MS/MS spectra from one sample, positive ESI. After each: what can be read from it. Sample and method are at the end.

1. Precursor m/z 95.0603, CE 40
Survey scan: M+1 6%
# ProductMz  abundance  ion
54.034  100  C3H4N+ (loss of C2H3N)
95.060  8  precursor
93.465  5
63.883  4
Result: Composition C5H7N2+; not identified further. A better scan would help confirm this. It comes off at 269 s.

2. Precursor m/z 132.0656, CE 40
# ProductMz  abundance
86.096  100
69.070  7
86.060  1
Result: Best ion formula, uncertain: C5H10NO3+. This spectrum alone may not be enough to confirm it. Much of the strong signal is not assigned to this ion. The spectrum may be mixed. It comes off at 273 s.

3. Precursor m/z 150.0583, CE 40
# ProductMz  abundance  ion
56.050  100  C3H6N+ (loss of C2H6O2S)
104.053  76  C4H10NS+ (loss of CH2O2)
133.031  57  C5H9O2S+ (loss of NH3)
102.055  34  C4H8NO2+ (loss of CH4S)
141.933  29
63.004  27
56.052  27
Result: [M+H]+ of C5H11NO2S, probably Methionine, CSCCC(N)C(=O)O. It comes off at 314 s.
Ranked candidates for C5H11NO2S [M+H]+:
Methionine, CSCCC(N)C(=O)O, p=0.87
not listed, p=0.13

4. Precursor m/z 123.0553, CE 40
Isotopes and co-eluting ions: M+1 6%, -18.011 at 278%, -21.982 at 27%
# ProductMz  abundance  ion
123.055  100  precursor
80.049  11  C5H6N+ (loss of HNCO)
96.044  2  C5H6NO+ (loss of HCN)
88.023  1
95.060  1  C5H7N2+ (loss of CO)
94.942  1
51.010  1
Result: Tentatively Nicotinamide, NC(=O)c1cccnc1 or a related isomer (C6H6N2O, [M+H]+). It comes off at 327 s.
Ranked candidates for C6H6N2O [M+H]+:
Nicotinamide, NC(=O)c1cccnc1, p=0.45
Isonicotinamide, NC(=O)c1ccncc1, p=0.04
not listed, p=0.51

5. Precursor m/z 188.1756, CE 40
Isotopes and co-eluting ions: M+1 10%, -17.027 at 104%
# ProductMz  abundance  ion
72.081  100  C4H10N+
100.076  75  C5H10NO+ (loss of C4H12N2)
171.149  11  C9H19N2O+ (loss of NH3)
117.102  5  C5H13N2O+ (loss of C4H9N)
188.176  5  precursor
114.892  4
112.895  3
181.107  3
142.122  3
110.031  3
96.049  3
Result: [M+H]+ of C9H21N3O; probably N8-Acetylspermidine, CC(=O)NCCCCNCCCN or a near isomer. It comes off at 293 s.
Ranked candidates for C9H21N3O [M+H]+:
N1-Acetylspermidine, CC(=O)NCCCNCCCCN, p=0.30
N8-Acetylspermidine, CC(=O)NCCCCNCCCN, p=0.06
not listed, p=0.64

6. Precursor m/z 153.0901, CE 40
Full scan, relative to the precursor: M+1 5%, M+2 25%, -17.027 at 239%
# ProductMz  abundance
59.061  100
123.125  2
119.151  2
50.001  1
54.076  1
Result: Low-mass fragments fit 59.061 C2H7N2+. Candidate ion formulas, none certain: C4H14ClN4+, score 0.41. It comes off at 277 s.

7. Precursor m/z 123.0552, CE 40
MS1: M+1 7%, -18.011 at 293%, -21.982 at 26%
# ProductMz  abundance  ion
123.055  100  precursor
80.049  10  C5H6N+ (loss of HNCO)
96.044  3  C5H6NO+ (loss of HCN)
106.029  1  C6H4NO+ (loss of NH3)
79.044  1
Result: [M+H]+ of C6H6N2O, probably Nicotinamide, NC(=O)c1cccnc1. Likely class: Pyridines and derivatives. It comes off at 291 s.
Ranked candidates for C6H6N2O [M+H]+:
Nicotinamide, NC(=O)c1cccnc1, p=0.88
not listed, p=0.12

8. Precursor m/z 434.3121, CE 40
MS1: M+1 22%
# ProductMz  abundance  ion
59.061  100  C2H7N2+
Result: Best ion formula, uncertain: C23H40N5O3+. Another ion of the same compound would help confirm this. It comes off at 271 s.

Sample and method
Source: Homo sapiens
Mass spectrometer: Thermo Q Exactive Plus Orbitrap
Study design: Metabolomics of myeloid cells isolated from glioblastoma patients, comparing tumor-infiltrating cells with peripheral blood cells. The study examines the creatine pathway in tumor-associated myeloid cells.
Sample: clinical group: glioblastoma; material: tumor-infiltrating myeloid cells; treatment: Tumor; chromatography: HILIC; Water''s Xbridge amide (100 x 3mm, 3.5 um)
Title: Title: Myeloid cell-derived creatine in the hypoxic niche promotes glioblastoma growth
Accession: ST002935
